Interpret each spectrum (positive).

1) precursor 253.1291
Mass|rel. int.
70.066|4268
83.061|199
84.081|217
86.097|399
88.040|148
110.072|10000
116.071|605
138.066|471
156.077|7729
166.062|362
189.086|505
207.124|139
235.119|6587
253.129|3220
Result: Precursor loses H2O to 235.119. Main product ions: 235.119 C11H15N4O2+, 156.077 C6H10N3O2+, 110.072 C5H8N3+, 70.066 C4H8N+. Likely Pro-His, O=C(O)C(Cc1cnc[nH]1)NC(=O)C1CCCN1 or a close isomer (C11H16N4O3, [M+H]+). Likely class: Carboxylic acids and derivatives. tR 0.3 min.
Possible structures for C11H16N4O3 [M+H]+ (probability): Pro-His, O=C(O)C(Cc1cnc[nH]1)NC(=O)C1CCCN1 0.77; something else 0.23

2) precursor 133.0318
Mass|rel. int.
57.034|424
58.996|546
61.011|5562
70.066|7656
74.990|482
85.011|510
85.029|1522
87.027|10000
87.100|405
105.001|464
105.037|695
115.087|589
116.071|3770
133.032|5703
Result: Precursor loses CH2O2 to 87.027, CH4S to 85.029. Fragments with one fitting formula: 85.029 C4H5O2+. No formula scored well. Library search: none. tR 0.4 min.

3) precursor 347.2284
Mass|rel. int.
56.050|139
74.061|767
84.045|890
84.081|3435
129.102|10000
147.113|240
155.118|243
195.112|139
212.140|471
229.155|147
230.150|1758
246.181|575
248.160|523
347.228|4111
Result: Tentatively Thr-Lys-Val, CC(C)C(NC(=O)C(CCCCN)NC(=O)C(N)C(C)O)C(=O)O or a related isomer (C15H30N4O5, [M+H]+). Likely class: Polypeptides. tR 0.4 min.
Possible structures for C15H30N4O5 [M+H]+ (probability): Thr-Lys-Val, CC(C)C(NC(=O)C(CCCCN)NC(=O)C(N)C(C)O)C(=O)O 0.42; something else 0.58

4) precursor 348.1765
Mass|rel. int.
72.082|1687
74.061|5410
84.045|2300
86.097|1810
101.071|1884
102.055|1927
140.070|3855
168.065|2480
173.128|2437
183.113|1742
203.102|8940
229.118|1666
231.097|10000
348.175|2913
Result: Likely formula C14H25N3O7 ([M+H]+, ion C14H26N3O7+). tR 0.7 min.
Possible structures for C14H25N3O7 [M+H]+ (probability): Thr-Glu-Val, CC(C)C(NC(=O)C(CCC(=O)O)NC(=O)C(N)C(C)O)C(=O)O 0.16; Ile-Asp-Thr, CCC(C)C(N)C(=O)NC(CC(=O)O)C(=O)NC(C(=O)O)C(C)O 0.03; something else 0.81

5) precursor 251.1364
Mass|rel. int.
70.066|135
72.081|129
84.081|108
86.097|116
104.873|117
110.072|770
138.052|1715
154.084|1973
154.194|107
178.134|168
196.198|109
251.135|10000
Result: Fragments with one fitting formula: 86.097 C5H12N+, 72.081 C4H10N+, 70.066 C4H8N+. No formula scored well. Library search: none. tR 0.9 min.

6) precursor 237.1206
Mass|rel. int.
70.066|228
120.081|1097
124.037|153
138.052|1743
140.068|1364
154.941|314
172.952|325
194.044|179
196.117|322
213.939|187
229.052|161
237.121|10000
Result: Tentatively Valylproline, CC(C)C(N)C(=O)N1CCCC1C(=O)O or a related isomer (C10H18N2O3, [M+Na]+). Likely class: Carboxylic acids and derivatives. Another ion of the same compound would help confirm this. tR 0.9 min.

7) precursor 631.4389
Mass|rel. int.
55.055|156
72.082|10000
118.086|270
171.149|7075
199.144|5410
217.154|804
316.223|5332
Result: Ion formula probably C30H59N6O8+. tR 1.1 min.

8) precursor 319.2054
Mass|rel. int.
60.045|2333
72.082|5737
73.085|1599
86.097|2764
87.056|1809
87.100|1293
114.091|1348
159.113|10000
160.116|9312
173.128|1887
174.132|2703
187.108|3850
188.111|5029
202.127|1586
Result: Tentatively Ser-Val-Leu, CC(C)CC(NC(=O)C(NC(=O)C(N)CO)C(C)C)C(=O)O or a related isomer (C14H27N3O5, [M+H]+). Likely class: Carboxylic acids and derivatives. What was isolated is the M+1 isotope of that ion. tR 1.3 min.

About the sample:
Organism or sample type: Pseudomonas aeruginosa
Mass spectrometer: Q Exactive Focus
Preparation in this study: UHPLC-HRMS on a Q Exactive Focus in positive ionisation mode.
Study design: Training dataset for computational metabolomics workshops. Pseudomonas aeruginosa PA14 wild type is compared with an M1 mutant, alongside medium controls and pooled QC samples.
Sample: strain: PA14; genotype: wild type; method: UHPLC-HRMS Q Exactive Focus positive mode
Study: PA M1 PA14 dataset workshop material
